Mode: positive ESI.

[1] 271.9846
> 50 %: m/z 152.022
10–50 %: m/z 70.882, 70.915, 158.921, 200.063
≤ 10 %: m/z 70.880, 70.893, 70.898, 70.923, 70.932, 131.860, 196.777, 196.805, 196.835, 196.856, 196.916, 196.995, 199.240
Likely inorganic or metal-containing ion. Estimated probability 0.65. Observed at 1.0 min.

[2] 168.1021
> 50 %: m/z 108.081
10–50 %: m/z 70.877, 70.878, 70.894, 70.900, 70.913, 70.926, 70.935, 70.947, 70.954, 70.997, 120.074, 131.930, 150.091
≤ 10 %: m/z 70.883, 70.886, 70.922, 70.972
Ion formula probably C9H14NO2+. Some main peaks are unassigned, so the spectrum may be mixed. Observed at 6.7 min.

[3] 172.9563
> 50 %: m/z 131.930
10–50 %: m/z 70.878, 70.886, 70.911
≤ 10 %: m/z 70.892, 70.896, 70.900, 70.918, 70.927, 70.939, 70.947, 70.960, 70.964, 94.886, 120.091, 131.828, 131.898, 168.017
Likely inorganic or metal-containing ion. Estimated probability 0.65. Observed at 9.9 min.

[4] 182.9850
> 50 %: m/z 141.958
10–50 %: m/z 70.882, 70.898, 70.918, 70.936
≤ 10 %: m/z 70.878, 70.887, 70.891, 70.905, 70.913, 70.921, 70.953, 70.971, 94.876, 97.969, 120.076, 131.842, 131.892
Likely inorganic or metal-containing ion. Estimated probability 0.65. Observed at 10.2 min.

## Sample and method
Organism or sample type: Homo sapiens
Acquired on: LTQ Orbitrap
Study design: Postprandial urine metabolomics in a randomized, single-blinded, two-arm trial of bilberry (Vaccinium myrtillus) and blueberry (Vaccinium corymbosum) supplements. Urine was collected at baseline and several times after intake to follow metabolite kinetics. The data were used to test feature-based molecular networking with nutrition-specific spectral libraries.
Material: urine
Treatment: bilberry (Vaccinium myrtillus) supplement
Method: positive ionization, DDA, LTQ Orbitrap
Time: 60 min
Study: FBMN Bilberry Blueberry Intervention Human Trial Urine
Repository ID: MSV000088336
